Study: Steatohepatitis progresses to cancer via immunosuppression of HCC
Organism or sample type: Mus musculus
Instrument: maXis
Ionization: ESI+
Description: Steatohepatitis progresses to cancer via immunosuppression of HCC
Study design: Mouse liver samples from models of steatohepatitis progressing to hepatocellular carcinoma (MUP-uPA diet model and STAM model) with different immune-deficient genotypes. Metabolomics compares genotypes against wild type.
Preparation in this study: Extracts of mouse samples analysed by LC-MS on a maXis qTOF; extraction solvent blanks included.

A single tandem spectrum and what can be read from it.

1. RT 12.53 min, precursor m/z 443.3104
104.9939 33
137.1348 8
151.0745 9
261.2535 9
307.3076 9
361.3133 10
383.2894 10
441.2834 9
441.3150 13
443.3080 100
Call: Precursor loses C2H4O2 to 383.2894.
